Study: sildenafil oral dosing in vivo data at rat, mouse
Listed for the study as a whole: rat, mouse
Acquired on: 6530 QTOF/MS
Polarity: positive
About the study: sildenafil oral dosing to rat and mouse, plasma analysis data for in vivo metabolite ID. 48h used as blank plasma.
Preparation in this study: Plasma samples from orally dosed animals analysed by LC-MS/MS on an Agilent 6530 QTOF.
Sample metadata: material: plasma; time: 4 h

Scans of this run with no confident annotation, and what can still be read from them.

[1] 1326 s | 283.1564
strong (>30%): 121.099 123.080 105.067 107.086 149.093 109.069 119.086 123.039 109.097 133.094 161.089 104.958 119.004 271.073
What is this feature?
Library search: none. No confident formula. Small ions: 107.086 C8H11+.

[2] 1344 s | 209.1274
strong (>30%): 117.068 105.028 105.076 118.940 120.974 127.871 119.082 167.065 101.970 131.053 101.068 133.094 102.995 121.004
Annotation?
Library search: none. No confident formula. Small ions: 119.082 C4H11N2O2+.

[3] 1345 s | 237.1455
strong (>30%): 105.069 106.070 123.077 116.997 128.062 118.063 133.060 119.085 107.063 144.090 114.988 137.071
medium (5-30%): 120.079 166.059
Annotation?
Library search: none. No confident formula.

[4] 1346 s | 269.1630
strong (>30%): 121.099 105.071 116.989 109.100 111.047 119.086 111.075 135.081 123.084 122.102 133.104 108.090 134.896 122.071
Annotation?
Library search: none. No confident formula. Small ions: 135.081 C9H11O+, 119.086 C9H11+.

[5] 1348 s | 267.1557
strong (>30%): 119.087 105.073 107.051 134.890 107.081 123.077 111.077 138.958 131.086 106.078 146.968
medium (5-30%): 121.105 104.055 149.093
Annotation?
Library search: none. No confident formula.

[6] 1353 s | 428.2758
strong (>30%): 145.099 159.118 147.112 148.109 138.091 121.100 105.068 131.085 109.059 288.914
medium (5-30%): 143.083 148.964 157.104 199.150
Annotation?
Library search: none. No confident formula. Small ions: 138.091 C8H12NO+, 131.085 C10H11+.

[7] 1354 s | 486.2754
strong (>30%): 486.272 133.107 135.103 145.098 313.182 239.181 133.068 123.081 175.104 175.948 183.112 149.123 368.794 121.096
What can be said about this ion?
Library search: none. No confident formula.

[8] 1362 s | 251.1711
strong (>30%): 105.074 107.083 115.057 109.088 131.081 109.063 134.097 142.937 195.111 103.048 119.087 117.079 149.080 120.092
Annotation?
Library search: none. No confident formula.

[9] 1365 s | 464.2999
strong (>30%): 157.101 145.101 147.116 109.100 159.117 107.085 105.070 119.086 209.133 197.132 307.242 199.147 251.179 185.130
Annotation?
Tentatively Glyco-delta22-omega-muricholic acid, CC(C=CC(=O)NCC(=O)O)C1CCC2C3C(O)C(O)C4CC(O)CCC4(C)C3CCC12C or a related isomer (C26H41NO6, [M+H]+).
Peak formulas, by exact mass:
307.242 = C23H31+
251.179 = C19H23+
209.133 = C16H17+
197.132 = C15H17+
159.117 = C12H15+
157.101 = C12H13+
147.116 = C11H15+
145.101 = C11H13+
119.086 = C9H11+
109.100 = C8H13+
107.085 = C8H11+
105.070 = C8H9+

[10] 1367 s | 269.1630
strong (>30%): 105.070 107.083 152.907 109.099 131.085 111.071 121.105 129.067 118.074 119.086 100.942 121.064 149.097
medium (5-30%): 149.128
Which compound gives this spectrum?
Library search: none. No confident formula. Small ions: 105.070 C8H9+.

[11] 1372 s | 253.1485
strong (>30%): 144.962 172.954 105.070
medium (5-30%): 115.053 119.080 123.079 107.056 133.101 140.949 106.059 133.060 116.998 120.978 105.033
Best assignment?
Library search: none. No confident formula.

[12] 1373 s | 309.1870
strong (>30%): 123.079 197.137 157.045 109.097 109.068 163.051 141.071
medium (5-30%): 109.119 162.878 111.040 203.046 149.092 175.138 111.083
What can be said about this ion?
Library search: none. No confident formula.

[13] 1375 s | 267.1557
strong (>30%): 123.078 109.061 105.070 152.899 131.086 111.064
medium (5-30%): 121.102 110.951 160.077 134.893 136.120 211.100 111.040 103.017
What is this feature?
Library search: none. No confident formula.

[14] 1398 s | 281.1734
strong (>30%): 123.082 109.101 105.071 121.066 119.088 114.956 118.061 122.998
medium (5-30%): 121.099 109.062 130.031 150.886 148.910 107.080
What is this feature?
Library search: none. No confident formula. Small ions: 109.101 C8H13+.

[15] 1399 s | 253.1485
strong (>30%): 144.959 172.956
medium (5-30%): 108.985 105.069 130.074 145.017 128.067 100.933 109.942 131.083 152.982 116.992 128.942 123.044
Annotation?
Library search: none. No confident formula.

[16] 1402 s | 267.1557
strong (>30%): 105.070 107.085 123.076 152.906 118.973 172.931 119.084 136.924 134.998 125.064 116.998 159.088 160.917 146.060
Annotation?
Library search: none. No confident formula.

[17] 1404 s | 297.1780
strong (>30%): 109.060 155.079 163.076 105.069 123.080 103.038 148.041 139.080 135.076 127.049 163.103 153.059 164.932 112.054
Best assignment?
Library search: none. No confident formula.

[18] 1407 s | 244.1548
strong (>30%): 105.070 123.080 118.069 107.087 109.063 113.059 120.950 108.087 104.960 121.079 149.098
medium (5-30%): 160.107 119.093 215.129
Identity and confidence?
Tentative composition C12H22NO4+. A better scan would help confirm this. Some main peaks are unassigned, so the spectrum may be mixed.

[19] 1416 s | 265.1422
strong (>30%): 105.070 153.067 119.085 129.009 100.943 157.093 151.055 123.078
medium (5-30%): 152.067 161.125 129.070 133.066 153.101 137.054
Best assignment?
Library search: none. No confident formula. Losses from the precursor: C6H10O4 to 119.085. Small ions: 129.070 C10H9+, 105.070 C8H9+.

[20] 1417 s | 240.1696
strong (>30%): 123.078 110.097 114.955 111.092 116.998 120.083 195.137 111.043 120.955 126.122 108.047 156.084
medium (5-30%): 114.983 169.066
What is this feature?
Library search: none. No confident formula. Small ions: 110.097 C7H12N+.

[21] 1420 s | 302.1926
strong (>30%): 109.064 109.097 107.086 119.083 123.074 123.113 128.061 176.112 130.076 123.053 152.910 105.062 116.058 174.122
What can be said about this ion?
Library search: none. No confident formula. Small ions: 107.086 C8H11+.

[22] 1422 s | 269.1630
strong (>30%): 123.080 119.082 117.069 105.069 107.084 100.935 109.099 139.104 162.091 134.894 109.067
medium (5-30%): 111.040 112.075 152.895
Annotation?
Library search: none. No confident formula. Small ions: 162.091 C10H12NO+, 119.082 C4H11N2O2+, 112.075 C6H10NO+.

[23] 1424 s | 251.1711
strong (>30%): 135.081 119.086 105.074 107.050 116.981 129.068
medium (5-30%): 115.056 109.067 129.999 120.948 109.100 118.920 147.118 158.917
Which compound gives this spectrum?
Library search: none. No confident formula.

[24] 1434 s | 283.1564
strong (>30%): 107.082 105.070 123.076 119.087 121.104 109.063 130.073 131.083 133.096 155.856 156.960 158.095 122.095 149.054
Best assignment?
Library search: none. No confident formula. Losses from the precursor: C6H10O5 to 121.104. Small ions: 105.070 C8H9+.

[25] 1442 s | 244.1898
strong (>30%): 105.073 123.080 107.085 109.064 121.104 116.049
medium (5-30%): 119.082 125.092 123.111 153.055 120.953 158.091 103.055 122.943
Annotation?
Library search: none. No confident formula.

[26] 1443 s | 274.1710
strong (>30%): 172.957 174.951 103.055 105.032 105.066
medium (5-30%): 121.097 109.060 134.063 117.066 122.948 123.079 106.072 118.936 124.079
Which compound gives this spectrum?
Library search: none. No confident formula.

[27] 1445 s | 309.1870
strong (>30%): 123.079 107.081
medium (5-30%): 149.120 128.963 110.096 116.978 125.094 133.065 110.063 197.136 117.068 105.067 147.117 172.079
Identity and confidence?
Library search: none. No confident formula. Small ions: 147.117 C11H15+, 133.065 C9H9O+, 107.081 C3H11N2O2+.

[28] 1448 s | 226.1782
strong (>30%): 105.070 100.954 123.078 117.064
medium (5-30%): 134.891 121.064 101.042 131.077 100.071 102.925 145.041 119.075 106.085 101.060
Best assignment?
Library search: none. No confident formula.

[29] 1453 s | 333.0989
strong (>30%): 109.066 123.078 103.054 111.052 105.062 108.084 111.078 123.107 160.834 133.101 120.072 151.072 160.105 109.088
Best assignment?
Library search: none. No confident formula. Small ions: 133.101 C10H13+.
